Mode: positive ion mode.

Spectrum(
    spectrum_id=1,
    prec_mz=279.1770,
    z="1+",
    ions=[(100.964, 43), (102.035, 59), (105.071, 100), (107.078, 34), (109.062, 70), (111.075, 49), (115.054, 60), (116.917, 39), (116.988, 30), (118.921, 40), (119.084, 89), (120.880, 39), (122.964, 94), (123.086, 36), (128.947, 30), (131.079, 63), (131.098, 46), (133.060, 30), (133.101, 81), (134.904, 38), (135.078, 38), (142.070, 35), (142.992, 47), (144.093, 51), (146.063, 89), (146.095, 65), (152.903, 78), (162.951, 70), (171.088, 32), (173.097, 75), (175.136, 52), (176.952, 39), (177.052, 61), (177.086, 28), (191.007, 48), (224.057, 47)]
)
Low-mass fragments fit 133.101 C10H13+. No confident formula. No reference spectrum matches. RT = 1653 s

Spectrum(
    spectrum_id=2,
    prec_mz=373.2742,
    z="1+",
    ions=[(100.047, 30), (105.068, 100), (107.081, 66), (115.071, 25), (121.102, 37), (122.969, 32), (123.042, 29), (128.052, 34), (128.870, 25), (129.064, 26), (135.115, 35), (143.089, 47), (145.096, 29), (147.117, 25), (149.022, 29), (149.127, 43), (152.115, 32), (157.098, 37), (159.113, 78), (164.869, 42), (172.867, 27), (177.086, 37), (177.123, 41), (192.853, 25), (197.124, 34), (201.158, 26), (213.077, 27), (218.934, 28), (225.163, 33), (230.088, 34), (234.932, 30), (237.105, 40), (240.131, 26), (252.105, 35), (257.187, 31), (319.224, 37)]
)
Tentative composition C24H37O3+. Some main peaks are unassigned, so the spectrum may be mixed. RT = 1654 s

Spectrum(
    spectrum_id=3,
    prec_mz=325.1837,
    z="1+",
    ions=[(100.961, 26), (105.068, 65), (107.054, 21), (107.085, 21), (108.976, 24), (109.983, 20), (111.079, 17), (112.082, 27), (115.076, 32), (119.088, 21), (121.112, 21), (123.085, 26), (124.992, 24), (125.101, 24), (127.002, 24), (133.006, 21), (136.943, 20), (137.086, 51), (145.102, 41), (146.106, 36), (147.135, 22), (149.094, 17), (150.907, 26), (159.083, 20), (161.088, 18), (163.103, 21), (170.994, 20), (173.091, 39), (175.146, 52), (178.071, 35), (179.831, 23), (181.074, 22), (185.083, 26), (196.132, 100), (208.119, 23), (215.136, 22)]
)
Low-mass fragments fit 145.102 C11H13+, 115.076 C6H11O2+. No confident formula. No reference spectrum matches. RT = 1662 s

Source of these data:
Listed for the study as a whole: rat, mouse
Instrument: 6530 QTOF/MS
Preparation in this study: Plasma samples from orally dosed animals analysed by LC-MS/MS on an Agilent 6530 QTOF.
Material: plasma
Time: 1 h
Study: sildenafil oral dosing in vivo data at rat, mouse
